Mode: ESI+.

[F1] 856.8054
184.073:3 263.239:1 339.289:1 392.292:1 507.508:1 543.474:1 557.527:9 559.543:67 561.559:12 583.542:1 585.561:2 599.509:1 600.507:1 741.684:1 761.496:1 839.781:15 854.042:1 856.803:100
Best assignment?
Losses from the precursor: NH3 to 839.781. Formula: undetermined. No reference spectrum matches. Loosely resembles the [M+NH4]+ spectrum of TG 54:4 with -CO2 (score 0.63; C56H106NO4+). Elutes at 11.1 min.

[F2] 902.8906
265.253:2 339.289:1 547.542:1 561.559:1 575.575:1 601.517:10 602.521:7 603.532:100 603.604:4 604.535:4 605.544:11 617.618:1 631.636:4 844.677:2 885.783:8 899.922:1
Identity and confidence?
Ion formula probably C59H116NO4+. This ion alone may not settle the call. Elutes at 11.9 min.

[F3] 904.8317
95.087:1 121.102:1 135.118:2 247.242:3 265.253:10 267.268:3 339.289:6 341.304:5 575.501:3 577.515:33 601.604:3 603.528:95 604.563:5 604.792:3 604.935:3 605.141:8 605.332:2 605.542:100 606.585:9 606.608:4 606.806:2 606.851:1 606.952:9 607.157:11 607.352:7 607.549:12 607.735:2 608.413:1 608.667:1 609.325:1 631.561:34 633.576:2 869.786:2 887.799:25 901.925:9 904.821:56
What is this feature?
Ion formula C57H110NO6+; adduct and structure open. This scan alone may not settle the call. Elutes at 10.9 min.

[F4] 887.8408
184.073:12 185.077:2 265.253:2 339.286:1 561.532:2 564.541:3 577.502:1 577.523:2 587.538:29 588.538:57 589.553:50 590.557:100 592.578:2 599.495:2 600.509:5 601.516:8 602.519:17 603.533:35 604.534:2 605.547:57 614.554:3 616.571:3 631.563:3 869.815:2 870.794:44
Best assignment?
Ion formula probably C58H111O5+. Elutes at 10.9 min.

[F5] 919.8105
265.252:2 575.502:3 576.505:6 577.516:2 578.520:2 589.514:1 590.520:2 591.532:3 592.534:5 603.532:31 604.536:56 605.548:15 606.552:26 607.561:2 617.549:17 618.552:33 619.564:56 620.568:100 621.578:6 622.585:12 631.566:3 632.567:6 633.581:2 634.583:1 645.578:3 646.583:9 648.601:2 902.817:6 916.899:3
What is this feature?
Ion formula probably C61H107O5+. Elutes at 11.0 min.

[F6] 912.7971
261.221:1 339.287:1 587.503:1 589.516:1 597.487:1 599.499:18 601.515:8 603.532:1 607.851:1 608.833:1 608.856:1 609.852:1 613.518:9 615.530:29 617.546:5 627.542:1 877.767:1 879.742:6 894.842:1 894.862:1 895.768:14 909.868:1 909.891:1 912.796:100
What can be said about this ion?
Ion formula probably C58H104NO6+. The selected precursor is its M+2 isotope peak. Elutes at 10.4 min.

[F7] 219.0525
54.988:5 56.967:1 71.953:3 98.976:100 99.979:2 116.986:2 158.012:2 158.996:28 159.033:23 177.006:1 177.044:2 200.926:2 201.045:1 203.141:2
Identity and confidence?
Reads as metal adduct ion. Confidence 0.60. Elutes at 13.2 min.

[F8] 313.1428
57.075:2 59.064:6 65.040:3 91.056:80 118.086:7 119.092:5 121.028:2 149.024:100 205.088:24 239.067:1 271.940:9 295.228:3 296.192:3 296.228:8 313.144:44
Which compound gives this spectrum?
Ion formula probably C19H21O4+. The call may need more than this one scan. Elutes at 19.9 min.

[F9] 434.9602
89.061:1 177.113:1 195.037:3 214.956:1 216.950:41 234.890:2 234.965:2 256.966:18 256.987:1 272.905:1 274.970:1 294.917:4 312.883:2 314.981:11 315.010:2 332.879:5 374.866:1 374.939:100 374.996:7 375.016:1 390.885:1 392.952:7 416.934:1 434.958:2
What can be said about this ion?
Reads as inorganic or metal-containing ion. Confidence 0.80. Elutes at 18.4 min.

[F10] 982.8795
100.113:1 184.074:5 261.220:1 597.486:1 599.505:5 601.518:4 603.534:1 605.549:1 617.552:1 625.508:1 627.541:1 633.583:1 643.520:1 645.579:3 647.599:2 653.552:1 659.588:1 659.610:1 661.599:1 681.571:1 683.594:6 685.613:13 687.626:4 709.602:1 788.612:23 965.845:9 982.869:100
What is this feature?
Ion formula C63H116NO6+; adduct and structure open. Elutes at 11.0 min.

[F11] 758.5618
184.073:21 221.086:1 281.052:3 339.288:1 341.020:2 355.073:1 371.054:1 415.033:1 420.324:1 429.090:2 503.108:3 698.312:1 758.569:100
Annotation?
Formula candidates: C42H82NO6P2+ (score 0.12, explains 76%). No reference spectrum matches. Elutes at 15.7 min.

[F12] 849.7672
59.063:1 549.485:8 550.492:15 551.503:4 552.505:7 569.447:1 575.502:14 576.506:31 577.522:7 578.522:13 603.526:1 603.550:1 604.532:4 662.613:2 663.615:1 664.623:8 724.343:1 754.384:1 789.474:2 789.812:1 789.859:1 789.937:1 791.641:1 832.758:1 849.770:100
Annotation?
Ion formula probably C53H102NO6+. The selected precursor is its M+1 isotope peak. Elutes at 15.8 min.

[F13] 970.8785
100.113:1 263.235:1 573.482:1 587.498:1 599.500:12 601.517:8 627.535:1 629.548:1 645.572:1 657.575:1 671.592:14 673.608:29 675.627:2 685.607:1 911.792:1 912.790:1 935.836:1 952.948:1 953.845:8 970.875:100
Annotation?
Ion formula C62H116NO6+; adduct and structure open. This scan alone may not settle the call. Elutes at 11.1 min.

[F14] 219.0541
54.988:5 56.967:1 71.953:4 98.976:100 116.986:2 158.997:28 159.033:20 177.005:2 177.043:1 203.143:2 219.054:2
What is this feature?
Reads as metal adduct ion. Confidence 0.60. Elutes at 19.8 min.

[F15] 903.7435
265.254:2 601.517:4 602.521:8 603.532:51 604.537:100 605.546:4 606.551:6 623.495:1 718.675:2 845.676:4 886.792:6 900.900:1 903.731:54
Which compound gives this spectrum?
Ion formula probably C57H100NaO6+. This ion alone may not settle the call. Elutes at 14.3 min.

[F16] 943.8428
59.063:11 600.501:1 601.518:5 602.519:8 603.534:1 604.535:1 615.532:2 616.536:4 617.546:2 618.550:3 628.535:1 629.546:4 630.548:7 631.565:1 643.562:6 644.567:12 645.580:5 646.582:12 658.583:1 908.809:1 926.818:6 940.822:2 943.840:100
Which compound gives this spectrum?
Ion formula probably C59H111N2O6+. This ion alone may not settle the call. Elutes at 10.8 min.

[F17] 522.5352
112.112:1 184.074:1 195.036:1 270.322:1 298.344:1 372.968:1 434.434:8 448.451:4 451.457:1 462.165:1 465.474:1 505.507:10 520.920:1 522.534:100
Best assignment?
Formula candidates: C33H68N3O+ (score 0.93, explains 56%). If right, neutral C33H67N3O, [M+H]+. Assuming C33H68N3O+: peaks explained: 505.507 C33H65N2O+, 448.451 C30H58NO+, 434.434 C29H56NO+, 112.112 C7H14N+. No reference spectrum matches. Elutes at 14.7 min.

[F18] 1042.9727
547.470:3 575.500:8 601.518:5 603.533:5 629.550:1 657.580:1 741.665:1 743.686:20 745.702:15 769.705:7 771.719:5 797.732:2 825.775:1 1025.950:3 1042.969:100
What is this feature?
Ion formula C67H128NO6+; adduct and structure open. Elutes at 12.0 min.

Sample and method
Species: Mus musculus
Material: sciatic nerve
Time: 36 weeks of age
Strain: BKS (C57BLKS/J)
Method: QTOF positive mode
Treatment: high-fat diet (54% kcal lard)
Genotype: db/+ heterozygote
Study: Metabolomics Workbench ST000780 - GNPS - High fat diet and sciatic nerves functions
